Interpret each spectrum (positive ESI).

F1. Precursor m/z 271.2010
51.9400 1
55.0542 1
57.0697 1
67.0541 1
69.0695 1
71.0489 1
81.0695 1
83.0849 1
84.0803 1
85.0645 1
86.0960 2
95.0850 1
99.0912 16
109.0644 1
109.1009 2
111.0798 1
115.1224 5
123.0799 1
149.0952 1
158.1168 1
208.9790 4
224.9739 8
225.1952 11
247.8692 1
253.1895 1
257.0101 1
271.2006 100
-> Ion C14H27N2O3+, likely [M+H]+ of C14H26N2O3; structure open. (p = 0.76). RT 4.9 min.
Assigned peaks: 271.2006: C14H27N2O3+ (precursor); 253.1895: C14H25N2O2+ (H2O lost); 225.1952: C13H25N2O+ (CH2O2 lost); 158.1168: C8H16NO2+; 149.0952: C10H13O+; 123.0799: C8H11O+; 115.1224: C6H15N2+; 111.0798: C7H11O+; 109.1009: C8H13+; 109.0644: C7H9O+; 99.0912: C5H11N2+; 95.0850: C7H11+; 86.0960: C5H12N+; 85.0645: C5H9O+; 84.0803: C5H10N+; 83.0849: C6H11+; 81.0695: C6H9+; 71.0489: C4H7O+; 69.0695: C5H9+; 67.0541: C5H7+; 57.0697: C4H9+; 55.0542: C4H7+

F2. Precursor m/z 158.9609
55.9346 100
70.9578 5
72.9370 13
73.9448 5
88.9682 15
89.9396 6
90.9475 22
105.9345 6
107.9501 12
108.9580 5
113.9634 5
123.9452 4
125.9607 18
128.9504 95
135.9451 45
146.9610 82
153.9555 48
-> Reads as inorganic or metal-containing ion. (p = 0.80). RT 5.0 min.

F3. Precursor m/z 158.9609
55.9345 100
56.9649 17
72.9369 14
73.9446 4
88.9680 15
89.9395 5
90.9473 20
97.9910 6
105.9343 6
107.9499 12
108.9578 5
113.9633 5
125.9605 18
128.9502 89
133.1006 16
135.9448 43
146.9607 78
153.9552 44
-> Reads as inorganic or metal-containing ion. (p = 0.80). RT 4.9 min.

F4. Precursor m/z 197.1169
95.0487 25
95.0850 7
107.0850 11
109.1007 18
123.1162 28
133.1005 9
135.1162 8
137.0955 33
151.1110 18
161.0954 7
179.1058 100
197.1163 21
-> Tentatively Loliolide, CC1(C)CC(O)CC2(C)OC(=O)C=C12 or a related isomer (C11H16O3, [M+H]+). (p = 0.68). RT 5.5 min.
Ranked candidates for C11H16O3 [M+H]+: Loliolide, CC1(C)CC(O)CC2(C)OC(=O)C=C12 (0.33); none of these (0.67)
Assigned peaks: 197.1163: C11H17O3+ (precursor); 179.1058: C11H15O2+ (H2O lost); 161.0954: C11H13O+ (2 H2O lost); 151.1110: C10H15O+ (CH2O2 lost); 137.0955: C9H13O+ (C2H4O2 lost); 135.1162: C10H15+ (CH2O3 lost); 133.1005: C10H13+ (CH2O2 + H2O lost); 123.1162: C9H15+ (C2H2O3 lost); 109.1007: C8H13+ (C3H4O3 lost); 107.0850: C8H11+ (C3H6O3 lost); 95.0850: C7H11+; 95.0487: C6H7O+

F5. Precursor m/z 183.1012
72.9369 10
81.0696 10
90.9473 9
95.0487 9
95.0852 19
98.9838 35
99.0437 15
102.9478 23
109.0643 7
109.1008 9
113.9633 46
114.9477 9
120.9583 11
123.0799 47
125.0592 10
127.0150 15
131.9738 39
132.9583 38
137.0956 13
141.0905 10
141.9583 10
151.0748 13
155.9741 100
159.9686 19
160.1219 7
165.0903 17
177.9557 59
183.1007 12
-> Ion C10H15O3+, likely [M+H]+ of C10H14O3; structure open. Much of the strong signal is not assigned to this ion. RT 5.7 min.

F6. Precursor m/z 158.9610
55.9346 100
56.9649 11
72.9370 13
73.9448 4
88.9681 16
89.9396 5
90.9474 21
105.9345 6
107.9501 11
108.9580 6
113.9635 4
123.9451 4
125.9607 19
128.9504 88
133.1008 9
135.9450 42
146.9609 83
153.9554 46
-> Reads as inorganic or metal-containing ion. (p = 0.80). RT 5.3 min.

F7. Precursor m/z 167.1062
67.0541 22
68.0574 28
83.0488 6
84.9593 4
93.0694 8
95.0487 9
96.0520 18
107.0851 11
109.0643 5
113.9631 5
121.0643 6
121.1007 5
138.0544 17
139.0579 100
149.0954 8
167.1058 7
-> The ion is C10H15O2+. Much of the strong signal is not assigned to this ion. RT 5.0 min.

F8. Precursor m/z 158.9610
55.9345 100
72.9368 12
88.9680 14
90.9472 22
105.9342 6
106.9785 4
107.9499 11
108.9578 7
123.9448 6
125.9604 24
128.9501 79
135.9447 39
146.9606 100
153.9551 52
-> Reads as inorganic or metal-containing ion. (p = 0.80). RT 5.8 min.

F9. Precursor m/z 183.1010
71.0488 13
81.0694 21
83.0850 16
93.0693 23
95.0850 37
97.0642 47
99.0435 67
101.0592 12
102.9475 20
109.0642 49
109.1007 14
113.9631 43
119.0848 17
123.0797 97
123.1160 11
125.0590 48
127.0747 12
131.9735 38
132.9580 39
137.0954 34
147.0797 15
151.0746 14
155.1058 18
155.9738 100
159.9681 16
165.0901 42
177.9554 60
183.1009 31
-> The ion is C10H15O3+. (p = 0.99). RT 5.6 min.
Assigned peaks: 183.1009: C10H15O3+ (precursor); 165.0901: C10H13O2+ (H2O lost); 155.1058: C9H15O2+ (CO lost); 151.0746: C9H11O2+ (CH4O lost); 147.0797: C10H11O+ (2 H2O lost); 137.0954: C9H13O+ (CH2O2 lost); 127.0747: C7H11O2+ (C3H4O lost); 125.0590: C7H9O2+ (C3H6O lost); 123.0797: C8H11O+ (C2H4O2 lost); 119.0848: C9H11+ (CH2O2 + H2O lost); 109.1007: C8H13+ (C2H2O3 lost); 109.0642: C7H9O+ (C3H6O2 lost); 101.0592: C5H9O2+ (C5H6O lost); 99.0435: C5H7O2+ (C5H8O lost); 97.0642: C6H9O+ (C4H6O2 lost); 95.0850: C7H11+ (C3H4O3 lost); 93.0693: C7H9+ (C3H6O3 lost); 83.0850: C6H11+; 81.0694: C6H9+; 71.0488: C4H7O+

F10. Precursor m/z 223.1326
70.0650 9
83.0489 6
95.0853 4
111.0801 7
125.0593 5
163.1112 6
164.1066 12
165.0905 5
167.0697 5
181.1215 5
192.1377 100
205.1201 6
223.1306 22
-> Ion C13H19O3+, likely [M+H]+ of C13H18O3; structure open. Much of the strong signal is not assigned to this ion. RT 5.3 min.

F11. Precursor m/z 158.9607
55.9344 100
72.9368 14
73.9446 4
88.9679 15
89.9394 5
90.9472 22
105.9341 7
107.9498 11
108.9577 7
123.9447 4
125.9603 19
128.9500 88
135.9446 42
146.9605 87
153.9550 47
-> Reads as inorganic or metal-containing ion. (p = 0.80). RT 5.2 min.

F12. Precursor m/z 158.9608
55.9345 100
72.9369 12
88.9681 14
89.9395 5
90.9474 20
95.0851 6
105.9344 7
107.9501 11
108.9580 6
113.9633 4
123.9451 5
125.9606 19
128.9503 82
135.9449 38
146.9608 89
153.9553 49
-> Reads as inorganic or metal-containing ion. (p = 0.80). RT 5.6 min.

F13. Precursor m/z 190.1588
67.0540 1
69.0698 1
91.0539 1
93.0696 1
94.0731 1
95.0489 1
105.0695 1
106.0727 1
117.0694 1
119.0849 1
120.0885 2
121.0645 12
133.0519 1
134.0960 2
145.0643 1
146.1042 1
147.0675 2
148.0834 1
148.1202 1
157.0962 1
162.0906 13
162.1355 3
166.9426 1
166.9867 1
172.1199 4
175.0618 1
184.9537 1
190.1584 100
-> The ion is C13H20N+. This ion alone may not settle the call. RT 5.4 min.

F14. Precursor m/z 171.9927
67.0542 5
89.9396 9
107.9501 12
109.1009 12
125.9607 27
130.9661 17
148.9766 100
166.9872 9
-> Reads as inorganic or metal-containing ion. (p = 0.80). RT 5.3 min.

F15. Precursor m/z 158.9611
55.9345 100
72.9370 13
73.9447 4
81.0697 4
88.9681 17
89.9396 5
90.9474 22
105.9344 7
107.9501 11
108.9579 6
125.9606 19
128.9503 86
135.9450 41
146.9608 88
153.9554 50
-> Reads as inorganic or metal-containing ion. (p = 0.80). RT 5.4 min.

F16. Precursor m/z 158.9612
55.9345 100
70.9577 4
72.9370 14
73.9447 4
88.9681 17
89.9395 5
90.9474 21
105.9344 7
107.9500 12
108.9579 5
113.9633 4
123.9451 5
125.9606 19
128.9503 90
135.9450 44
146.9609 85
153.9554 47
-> Reads as inorganic or metal-containing ion. (p = 0.80). RT 4.8 min.

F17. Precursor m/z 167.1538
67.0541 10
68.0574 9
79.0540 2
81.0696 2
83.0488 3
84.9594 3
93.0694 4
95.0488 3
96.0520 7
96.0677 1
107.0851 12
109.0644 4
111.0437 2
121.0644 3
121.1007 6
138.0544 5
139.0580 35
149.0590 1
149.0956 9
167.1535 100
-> Best ion formula, uncertain: C10H19N2+. RT 5.0 min.

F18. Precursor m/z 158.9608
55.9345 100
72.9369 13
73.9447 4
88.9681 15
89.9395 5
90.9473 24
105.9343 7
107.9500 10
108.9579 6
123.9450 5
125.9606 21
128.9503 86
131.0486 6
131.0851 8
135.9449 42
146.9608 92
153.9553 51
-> Reads as inorganic or metal-containing ion. (p = 0.80). RT 5.7 min.

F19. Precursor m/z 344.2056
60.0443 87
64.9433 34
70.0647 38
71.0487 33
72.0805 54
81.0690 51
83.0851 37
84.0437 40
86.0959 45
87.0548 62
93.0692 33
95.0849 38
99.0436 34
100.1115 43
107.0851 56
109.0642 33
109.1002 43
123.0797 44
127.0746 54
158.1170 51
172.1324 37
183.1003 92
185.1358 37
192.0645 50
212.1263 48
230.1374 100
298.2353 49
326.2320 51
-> Best ion formula, uncertain: C17H30NO6+. This scan alone may not settle the call. (p = 0.82). RT 5.6 min.
Assigned peaks: 230.1374: C11H20NO4+; 183.1003: C10H15O3+; 172.1324: C9H18NO2+; 158.1170: C8H16NO2+; 127.0746: C7H11O2+; 123.0797: C8H11O+; 109.1002: C8H13+; 109.0642: C7H9O+; 107.0851: C8H11+; 100.1115: C6H14N+; 99.0436: C5H7O2+; 95.0849: C7H11+; 93.0692: C7H9+; 86.0959: C5H12N+; 84.0437: C4H6NO+; 83.0851: C6H11+; 81.0690: C6H9+; 72.0805: C4H10N+; 71.0487: C4H7O+; 70.0647: C4H8N+; 60.0443: C2H6NO+

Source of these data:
Source given for the study: environmental samples
Study design: Interlaboratory comparison of LC-MS/MS analysis of marine dissolved organic matter (PPL solid-phase extracted) and algae extracts. Several labs analysed the same sample set: seawater DOM (M), algae extract (A) and algae-DOM mixtures (A5M, A15M, A45M).
Sample: method: laboratory 16; material: algae extract; extract: PPL solid-phase extraction
Project: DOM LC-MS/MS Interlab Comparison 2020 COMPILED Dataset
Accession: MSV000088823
